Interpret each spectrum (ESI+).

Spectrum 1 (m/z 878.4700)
intense at m/z 109.028 [C6H5O2+] 197.081 [C10H13O4+] 299.138 301.154 [C14H23NO6+•].
moderate at m/z 71.049 [C4H7O+] 127.039 [C6H7O3+] 139.075 [C8H11O2+] 167.070 [C9H11O3+] 169.050 [C8H9O4+] 183.065 [C9H11O4+] 239.091 [C12H15O5+] 253.107 [C13H17O5+] 267.122 [C14H19O5+] 287.139 300.142 302.157 464.218 [C28H32O6+•] 465.221.
-> Tentative composition C42H72NO18+. Elutes at 5.7 min.

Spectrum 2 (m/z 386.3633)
intense at m/z 102.091 [C5H12NO+] 368.353 [C23H46NO2+ (H2O lost)].
moderate at m/z 57.070 [C4H9+] 60.045 [C2H6NO+] 67.055 [C5H7+] 69.070 [C5H9+] 70.065 [C4H8N+] 81.070 [C6H9+] 83.086 [C6H11+] 88.076 [C4H10NO+] 95.086 [C7H11+] 109.101 [C8H13+] 266.284 [C18H36N+] 280.299 [C19H38N+] 284.294 [C18H38NO+] 298.310 [C19H40NO+ (C4H8O2 lost)] 350.342 [C23H44NO+ (2 H2O lost)] 369.356.
-> Probably Cer 23:0;O2, C23H47NO3, as [M+H]+. Elutes at 5.7 min.

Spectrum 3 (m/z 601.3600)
intense at m/z 397.176 [C22H25N2O5+] 601.363 [precursor].
moderate at m/z 84.081 [C5H10N+] 86.097 [C5H12N+] 95.086 [C7H11+] 105.070 [C8H9+] 109.101 [C8H13+] 119.086 [C9H11+] 131.049 [C9H7O+] 197.129 [C10H17N2O2+] 253.049 281.149 [C14H21N2O4+] 309.144 [C15H21N2O5+] 327.170 [C19H23N2O3+] 338.138 [C20H20NO4+] 355.165 [C20H23N2O4+] 369.181 [C21H25N2O4+] 398.180.
-> Tentative composition C32H49N4O7+. Elutes at 5.7 min.

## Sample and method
Species: Homo sapiens
MS platform: Q Exactive
Preparation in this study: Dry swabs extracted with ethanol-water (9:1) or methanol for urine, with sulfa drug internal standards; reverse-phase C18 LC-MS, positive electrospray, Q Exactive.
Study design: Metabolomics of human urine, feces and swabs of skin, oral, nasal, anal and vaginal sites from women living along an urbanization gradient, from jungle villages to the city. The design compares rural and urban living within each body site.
Run details: material: feces; clinical group: healthy; method: C18 positive ESI, Q Exactive; extract: ethanol-water (9:1)
Title: Amerindians UrbanizationGradient
Tags: feces, urine, skin, urban
Accession: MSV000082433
